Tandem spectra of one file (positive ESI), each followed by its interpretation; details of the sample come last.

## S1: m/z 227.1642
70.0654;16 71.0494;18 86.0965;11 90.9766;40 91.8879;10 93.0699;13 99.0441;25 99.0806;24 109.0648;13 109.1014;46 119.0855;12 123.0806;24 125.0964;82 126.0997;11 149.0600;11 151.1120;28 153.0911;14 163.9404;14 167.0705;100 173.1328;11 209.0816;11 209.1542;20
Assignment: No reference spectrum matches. No confident formula. Neutral losses: H2O to 209.1542, 3 H2O to 173.1328. Low-mass fragments fit 153.0911 C9H13O2+, 151.1120 C10H15O+, 125.0964 C8H13O+, 123.0806 C8H11O+, 109.1014 C8H13+, 109.0648 C7H9O+, 99.0806 C6H11O+, 99.0441 C5H7O2+, 93.0699 C7H9+, 71.0494 C4H7O+. RT = 1.9 min

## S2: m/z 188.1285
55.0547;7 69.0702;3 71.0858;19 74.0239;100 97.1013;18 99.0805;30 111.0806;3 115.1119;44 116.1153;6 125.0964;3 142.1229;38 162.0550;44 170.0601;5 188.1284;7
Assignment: [M+H]+ of C9H17NO3; best candidate, uncertain: 2-amino-4-oxononanoic acid, CCCCCC(=O)CC(N)C(=O)O. Confidence 0.69. RT = 1.9 min.
Possible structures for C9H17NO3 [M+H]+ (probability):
2-amino-4-oxononanoic acid, CCCCCC(=O)CC(N)C(=O)O 69%
none of these 31%
Peak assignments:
55.0547: C4H7+
71.0858: C5H11+
74.0239: C2H4NO2+
97.1013: C7H13+ (C2H5NO3 lost)
99.0805: C6H11O+ (C3H7NO2 lost)
115.1119: C7H15O+ (C2H3NO2 lost)
142.1229: C8H16NO+ (CH2O2 lost)
188.1284: C9H18NO3+ precursor

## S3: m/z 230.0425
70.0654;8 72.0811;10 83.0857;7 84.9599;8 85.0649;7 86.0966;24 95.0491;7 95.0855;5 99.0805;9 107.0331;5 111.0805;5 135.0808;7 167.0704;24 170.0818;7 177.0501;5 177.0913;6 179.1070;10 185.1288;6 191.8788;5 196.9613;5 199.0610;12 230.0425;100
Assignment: Composition C10H9NNaO4+; not identified further. This ion alone may not settle the call. RT = 1.9 min

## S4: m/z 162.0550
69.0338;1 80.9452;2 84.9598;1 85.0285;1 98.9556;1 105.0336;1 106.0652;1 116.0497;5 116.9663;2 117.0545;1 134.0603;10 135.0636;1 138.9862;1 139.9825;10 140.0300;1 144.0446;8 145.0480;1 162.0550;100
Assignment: Ion C9H8NO2+, likely [M+H]+ of C9H7NO2; structure open. Confidence 0.82. RT = 1.9 min.
Possible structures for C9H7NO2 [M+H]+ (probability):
2,4-Quinolinediol, Oc1cc(O)c2ccccc2n1 13%
2,3-dihydroisoquinoline-1,4-dione, O=C1CNC(=O)c2ccccc21 4%
quinoline-2,6-diol, Oc1ccc2nc(O)ccc2c1 3%
1,2-dihydroisoquinoline-3,4-dione, O=C1NCc2ccccc2C1=O 3%
none of these 77%
Peak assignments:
69.0338: C4H5O+ (C5H3NO lost)
85.0285: C4H5O2+ (C5H3N lost)
105.0336: C7H5O+ (C2H3NO lost)
106.0652: C7H8N+ (C2O2 lost)
116.0497: C8H6N+ (CH2O2 lost)
134.0603: C8H8NO+ (CO lost)
144.0446: C9H6NO+ (H2O lost)
162.0550: C9H8NO2+ precursor

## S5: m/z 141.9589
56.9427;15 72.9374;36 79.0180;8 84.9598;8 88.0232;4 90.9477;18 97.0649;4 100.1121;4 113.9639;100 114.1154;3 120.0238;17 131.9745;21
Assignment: Reads as inorganic or metal-containing ion. Confidence 0.80. RT = 1.9 min

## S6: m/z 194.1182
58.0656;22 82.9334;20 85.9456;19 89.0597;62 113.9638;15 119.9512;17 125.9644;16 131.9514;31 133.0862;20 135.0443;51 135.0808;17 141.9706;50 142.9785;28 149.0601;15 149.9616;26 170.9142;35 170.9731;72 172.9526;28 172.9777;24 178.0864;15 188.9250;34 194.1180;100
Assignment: Best ion formula, uncertain: C11H16NO2+. A better scan would help confirm this. Some main peaks are unassigned, so the spectrum may be mixed. RT = 1.9 min

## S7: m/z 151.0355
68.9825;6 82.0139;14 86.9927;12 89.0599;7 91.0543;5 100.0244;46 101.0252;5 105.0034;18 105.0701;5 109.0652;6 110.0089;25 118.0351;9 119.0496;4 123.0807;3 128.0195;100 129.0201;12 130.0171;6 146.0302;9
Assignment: Reads as magnesium adduct ion (MgC5H7N2O2+). Confidence 0.79. RT = 2.0 min

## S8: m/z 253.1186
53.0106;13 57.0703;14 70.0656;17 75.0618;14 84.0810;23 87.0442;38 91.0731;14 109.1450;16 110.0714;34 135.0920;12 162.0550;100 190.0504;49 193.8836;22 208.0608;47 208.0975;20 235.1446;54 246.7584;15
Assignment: Ion C12H17N2O4+, likely [M+NH4]+ of C12H13NO4; structure open. A better scan would help confirm this. Confidence 0.80. RT = 2.0 min.
Peak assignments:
57.0703: C4H9+
70.0656: C4H8N+
84.0810: C5H10N+
87.0442: C4H7O2+
135.0920: C8H11N2+
162.0550: C9H8NO2+ (C3H9NO2 lost)
190.0504: C10H8NO3+ (C2H9NO lost)
208.0608: C10H10NO4+ (C2H7N lost)
208.0975: C11H14NO3+ (CH3NO lost)

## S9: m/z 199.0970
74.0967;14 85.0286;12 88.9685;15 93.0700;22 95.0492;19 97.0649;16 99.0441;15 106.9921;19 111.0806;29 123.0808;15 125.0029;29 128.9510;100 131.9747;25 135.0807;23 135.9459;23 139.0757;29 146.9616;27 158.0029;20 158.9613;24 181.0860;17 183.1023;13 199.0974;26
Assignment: Best ion formula, uncertain: C10H15O4+. Some main peaks are unassigned, so the spectrum may be mixed. RT = 2.0 min

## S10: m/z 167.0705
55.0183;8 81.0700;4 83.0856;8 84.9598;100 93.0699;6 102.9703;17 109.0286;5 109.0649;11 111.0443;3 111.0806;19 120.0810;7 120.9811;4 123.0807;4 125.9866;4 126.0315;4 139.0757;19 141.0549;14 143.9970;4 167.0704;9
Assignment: Composition C9H11O3+; not identified further. Some main peaks are unassigned, so the spectrum may be mixed. RT = 2.0 min

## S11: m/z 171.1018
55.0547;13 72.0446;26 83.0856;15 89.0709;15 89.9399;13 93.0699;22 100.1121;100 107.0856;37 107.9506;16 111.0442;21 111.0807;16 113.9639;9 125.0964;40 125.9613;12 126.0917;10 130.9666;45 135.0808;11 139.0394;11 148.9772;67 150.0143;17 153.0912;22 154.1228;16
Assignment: Ion C9H15O3+, likely [M+H]+ of C9H14O3; structure open. Some main peaks are unassigned, so the spectrum may be mixed. RT = 2.0 min

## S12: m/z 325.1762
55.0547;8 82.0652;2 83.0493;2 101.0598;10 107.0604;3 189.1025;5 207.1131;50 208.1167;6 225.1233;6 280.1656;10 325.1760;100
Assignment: Best ion formula, uncertain: C16H25N2O5+. A better scan would help confirm this. Confidence 0.82. RT = 2.0 min.
Peak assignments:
55.0547: C4H7+
101.0598: C5H9O2+
107.0604: C6H7N2+
189.1025: C11H13N2O+
207.1131: C11H15N2O2+
225.1233: C11H17N2O3+
325.1760: C16H25N2O5+ precursor

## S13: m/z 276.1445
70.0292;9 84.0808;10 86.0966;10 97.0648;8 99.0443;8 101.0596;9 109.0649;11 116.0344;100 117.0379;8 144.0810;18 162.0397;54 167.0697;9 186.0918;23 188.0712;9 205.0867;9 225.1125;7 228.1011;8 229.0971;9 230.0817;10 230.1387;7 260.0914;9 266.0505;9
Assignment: Ion C12H22NO6+, likely [M+H]+ of C12H21NO6; structure open. Confidence 0.79. RT = 2.0 min.
Peak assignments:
70.0292: C3H4NO+
84.0808: C5H10N+
86.0966: C5H12N+
97.0648: C6H9O+
99.0443: C5H7O2+
101.0596: C5H9O2+
109.0649: C7H9O+
116.0344: C4H6NO3+
144.0810: C10H10N+
162.0397: C5H8NO5+
167.0697: C9H11O3+
186.0918: C12H12NO+ (H10O5 lost)
188.0712: C11H10NO2+ (CH12O4 lost)
205.0867: C12H13O3+ (H9NO3 lost)
230.1387: C11H20NO4+ (CH2O2 lost)

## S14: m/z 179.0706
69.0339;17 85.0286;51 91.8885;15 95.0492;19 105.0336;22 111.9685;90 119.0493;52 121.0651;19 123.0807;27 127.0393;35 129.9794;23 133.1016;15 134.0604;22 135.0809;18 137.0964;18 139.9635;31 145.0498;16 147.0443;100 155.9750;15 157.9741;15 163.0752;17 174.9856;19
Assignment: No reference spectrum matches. No confident formula. Neutral losses: CH4O to 147.0443, CO2 to 135.0809, C2H4O2 to 119.0493. Low-mass fragments fit 135.0809 C9H11O+, 127.0393 C6H7O3+, 123.0807 C8H11O+, 121.0651 C8H9O+, 95.0492 C6H7O+, 85.0286 C4H5O2+, 69.0339 C4H5O+. RT = 2.1 min

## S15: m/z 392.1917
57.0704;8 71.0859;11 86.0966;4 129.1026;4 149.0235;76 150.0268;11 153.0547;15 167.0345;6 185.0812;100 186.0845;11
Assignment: Best ion formula, uncertain: C17H30NO9+. Confidence 0.60. RT = 2.1 min.
Peak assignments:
57.0704: C4H9+
71.0859: C5H11+
149.0235: C8H5O3+
153.0547: C8H9O3+
167.0345: C8H7O4+
185.0812: C9H13O4+

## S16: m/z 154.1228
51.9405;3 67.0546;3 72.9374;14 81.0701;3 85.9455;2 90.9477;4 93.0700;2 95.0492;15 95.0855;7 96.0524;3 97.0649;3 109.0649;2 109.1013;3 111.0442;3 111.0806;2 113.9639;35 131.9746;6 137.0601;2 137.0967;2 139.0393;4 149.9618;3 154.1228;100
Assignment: Best ion formula, uncertain: C9H16NO+. RT = 2.1 min

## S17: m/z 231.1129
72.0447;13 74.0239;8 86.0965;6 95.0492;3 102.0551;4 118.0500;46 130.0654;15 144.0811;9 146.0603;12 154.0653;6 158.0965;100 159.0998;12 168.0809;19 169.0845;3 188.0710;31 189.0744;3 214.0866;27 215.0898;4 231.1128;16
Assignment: [M+H]+ of C13H14N2O2; best candidate, uncertain: Tetrahydroharman-3-carboxylic acid, CC1NC(C(=O)O)Cc2c1[nH]c1ccccc21. Confidence 0.53. RT = 2.1 min.
Possible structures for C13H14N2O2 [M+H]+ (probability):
Tetrahydroharman-3-carboxylic acid, CC1NC(C(=O)O)Cc2c1[nH]c1ccccc21 53%
none of these 47%
Peak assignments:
72.0447: C3H6NO+
74.0239: C2H4NO2+
130.0654: C9H8N+
144.0811: C10H10N+ (C3H5NO2 lost)
146.0603: C9H8NO+ (C4H7NO lost)
154.0653: C11H8N+ (C2H7NO2 lost)
158.0965: C11H12N+ (C2H3NO2 lost)
168.0809: C12H10N+ (CH5NO2 lost)
188.0710: C11H10NO2+ (C2H5N lost)
214.0866: C13H12NO2+ (NH3 lost)
231.1128: C13H15N2O2+ precursor

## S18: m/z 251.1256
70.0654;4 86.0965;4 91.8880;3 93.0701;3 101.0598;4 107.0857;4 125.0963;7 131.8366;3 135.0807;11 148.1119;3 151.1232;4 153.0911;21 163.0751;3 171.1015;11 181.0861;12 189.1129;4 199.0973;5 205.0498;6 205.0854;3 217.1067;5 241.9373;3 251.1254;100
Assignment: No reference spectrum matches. No confident formula. Low-mass fragments fit 171.1015 C9H15O3+, 153.0911 C9H13O2+, 148.1119 C10H14N+, 125.0963 C8H13O+, 107.0857 C8H11+, 101.0598 C5H9O2+, 93.0701 C7H9+, 86.0965 C5H12N+, 70.0654 C4H8N+. RT = 2.1 min

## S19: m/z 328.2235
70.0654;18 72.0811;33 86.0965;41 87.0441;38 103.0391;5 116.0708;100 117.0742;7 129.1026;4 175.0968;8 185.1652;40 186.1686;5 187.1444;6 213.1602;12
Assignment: [M+H]+ of C16H29N3O4; a weak lead is Leu-Val-Pro, CC(C)CC(N)C(=O)NC(C(=O)N1CCCC1C(=O)O)C(C)C or something close to it. Likely class: Carboxylic acids and derivatives. Confidence 0.52. RT = 2.1 min.
Possible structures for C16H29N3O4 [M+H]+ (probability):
Ile-Val-Pro, CCC(C)C(N)C(=O)NC(C(=O)N1CCCC1C(=O)O)C(C)C 10%
Val-Ile-Pro, CCC(C)C(NC(=O)C(N)C(C)C)C(=O)N1CCCC1C(=O)O 8%
Leu-Val-Pro, CC(C)CC(N)C(=O)NC(C(=O)N1CCCC1C(=O)O)C(C)C 6%
Val-Leu-Pro, CC(C)CC(NC(=O)C(N)C(C)C)C(=O)N1CCCC1C(=O)O 4%
none of these 72%
Peak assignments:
70.0654: C4H8N+
72.0811: C4H10N+
86.0965: C5H12N+
87.0441: C4H7O2+
103.0391: C4H7O3+
116.0708: C5H10NO2+
129.1026: C6H13N2O+
175.0968: C8H15O4+
185.1652: C10H21N2O+
187.1444: C9H19N2O2+
213.1602: C11H21N2O2+

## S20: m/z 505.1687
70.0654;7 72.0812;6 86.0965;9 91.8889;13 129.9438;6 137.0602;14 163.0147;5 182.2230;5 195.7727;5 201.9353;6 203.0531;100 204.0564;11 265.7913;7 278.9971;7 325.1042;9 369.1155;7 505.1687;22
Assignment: Likely Hovetrichoside A, COc1cc(C(CO)C(OC2OC(CO)C(O)C(O)C2O)c2ccc(O)c(OC)c2)ccc1O or a close isomer (C23H30O11, [M+Na]+). Confidence 0.81. RT = 2.1 min.
Possible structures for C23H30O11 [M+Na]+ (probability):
Hovetrichoside A, COc1cc(C(CO)C(OC2OC(CO)C(O)C(O)C2O)c2ccc(O)c(OC)c2)ccc1O 24%
none of these 76%
Peak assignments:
137.0602: C8H9O2+
203.0531: C6H12NaO6+
278.9971: C6H8NaO11+
325.1042: C17H18NaO5+
369.1155: C15H22NaO9+
505.1687: C23H30NaO11+ precursor

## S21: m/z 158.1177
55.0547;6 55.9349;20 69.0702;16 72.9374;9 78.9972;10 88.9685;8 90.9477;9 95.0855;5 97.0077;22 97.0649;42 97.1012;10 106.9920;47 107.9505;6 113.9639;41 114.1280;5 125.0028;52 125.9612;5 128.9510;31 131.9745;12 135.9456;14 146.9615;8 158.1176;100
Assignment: Composition C8H16NO2+; not identified further. Some main peaks are unassigned, so the spectrum may be mixed. RT = 2.1 min

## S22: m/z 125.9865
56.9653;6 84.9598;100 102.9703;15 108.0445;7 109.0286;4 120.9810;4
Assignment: Reads as calcium adduct ion (CaC3H4NO2+). Confidence 0.65. RT = 2.1 min
